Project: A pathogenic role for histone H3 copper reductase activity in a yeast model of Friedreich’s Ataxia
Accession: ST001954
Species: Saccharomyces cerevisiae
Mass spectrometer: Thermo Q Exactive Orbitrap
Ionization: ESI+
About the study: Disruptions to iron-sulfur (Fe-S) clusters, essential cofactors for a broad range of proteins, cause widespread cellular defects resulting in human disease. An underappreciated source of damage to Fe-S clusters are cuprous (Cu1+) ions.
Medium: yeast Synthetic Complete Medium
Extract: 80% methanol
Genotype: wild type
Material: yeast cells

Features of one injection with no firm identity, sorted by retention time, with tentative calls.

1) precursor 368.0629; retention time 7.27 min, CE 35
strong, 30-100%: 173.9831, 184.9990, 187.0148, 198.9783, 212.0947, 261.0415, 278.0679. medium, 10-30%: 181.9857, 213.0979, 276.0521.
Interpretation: Formula candidates: C15H15ClN3O6+ 0.31.

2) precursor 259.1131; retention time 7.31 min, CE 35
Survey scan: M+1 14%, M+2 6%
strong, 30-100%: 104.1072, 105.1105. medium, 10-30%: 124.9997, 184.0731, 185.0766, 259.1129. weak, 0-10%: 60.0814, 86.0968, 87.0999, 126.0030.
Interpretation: Ion formula C8H21NO6P+; adduct and structure open. What was isolated is the M+1 isotope of that ion.

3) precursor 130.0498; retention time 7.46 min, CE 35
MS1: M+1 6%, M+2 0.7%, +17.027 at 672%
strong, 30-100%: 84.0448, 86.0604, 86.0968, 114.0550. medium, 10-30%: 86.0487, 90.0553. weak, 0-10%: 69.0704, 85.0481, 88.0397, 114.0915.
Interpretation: Best ion formula, uncertain: C5H8NO3+.

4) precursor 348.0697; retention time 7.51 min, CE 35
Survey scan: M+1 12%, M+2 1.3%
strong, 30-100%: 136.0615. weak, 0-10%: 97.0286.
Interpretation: [M+H]+ of C10H14N5O7P; best candidate, uncertain: adenosine 5'-monophosphate, Nc1ncnc2c1ncn2C1OC(COP(=O)(O)O)C(O)C1O. Estimated probability 0.59.
Ranked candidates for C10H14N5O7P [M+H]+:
adenosine 5'-monophosphate, Nc1ncnc2c1ncn2C1OC(COP(=O)(O)O)C(O)C1O (0.59)
2'-Adenylic acid, Nc1ncnc2c1ncn2C1OC(CO)C(O)C1OP(=O)(O)O (0.04)
none of these (0.37)
Peaks:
97.0286 C5H5O2+

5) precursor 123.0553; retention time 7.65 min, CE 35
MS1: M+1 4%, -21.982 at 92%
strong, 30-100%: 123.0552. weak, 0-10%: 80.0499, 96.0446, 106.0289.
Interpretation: [M+H]+ of C6H6N2O; probably Nicotinamide, NC(=O)c1cccnc1 or a near isomer. Class: Pyridines and derivatives. Estimated probability 0.71.
Ranked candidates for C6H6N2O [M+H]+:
Nicotinamide, NC(=O)c1cccnc1 (0.44)
none of these (0.56)
Peaks:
123.0552 C6H7N2O+ precursor
106.0289 C6H4NO+ loss of NH3
96.0446 C5H6NO+ loss of HCN
80.0499 C5H6N+ loss of HNCO

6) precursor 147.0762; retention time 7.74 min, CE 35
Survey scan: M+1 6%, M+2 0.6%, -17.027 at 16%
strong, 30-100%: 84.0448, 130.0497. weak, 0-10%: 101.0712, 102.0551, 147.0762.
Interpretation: [M+H]+ of C5H10N2O3; best candidate, uncertain: Glutamine, NC(=O)CCC(N)C(=O)O. Estimated probability 0.61.
Ranked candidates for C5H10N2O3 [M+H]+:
Glutamine, NC(=O)CCC(N)C(=O)O (0.61)
none of these (0.39)
Peaks:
147.0762 C5H11N2O3+ precursor
130.0497 C5H8NO3+ loss of NH3
101.0712 C4H9N2O+ loss of CH2O2
84.0448 C4H6NO+ loss of CH5NO2

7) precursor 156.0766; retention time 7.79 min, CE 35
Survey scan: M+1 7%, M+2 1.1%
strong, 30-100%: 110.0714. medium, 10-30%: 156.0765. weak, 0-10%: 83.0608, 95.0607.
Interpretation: [M+H]+ of C6H9N3O2; probably histidine, NC(Cc1c[nH]cn1)C(=O)O or a near isomer. Estimated probability 0.78.
Ranked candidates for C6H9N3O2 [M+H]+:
histidine, NC(Cc1c[nH]cn1)C(=O)O (0.45)
none of these (0.55)
Peaks:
156.0765 C6H10N3O2+ precursor
110.0714 C5H8N3+ loss of CH2O2
95.0607 C5H7N2+ loss of CH3NO2

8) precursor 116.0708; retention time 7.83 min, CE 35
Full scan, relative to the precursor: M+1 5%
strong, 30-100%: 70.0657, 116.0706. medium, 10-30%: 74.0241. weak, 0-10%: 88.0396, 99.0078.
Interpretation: [M+H]+ of C5H9NO2; best candidate, uncertain: Proline, O=C(O)C1CCCN1. Estimated probability 0.60.
Ranked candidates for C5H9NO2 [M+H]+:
Proline, O=C(O)C1CCCN1 (0.60)
none of these (0.40)
Peaks:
116.0706 C5H10NO2+ precursor
88.0396 C3H6NO2+ loss of C2H4
74.0241 C2H4NO2+ loss of C3H6
70.0657 C4H8N+ loss of CH2O2
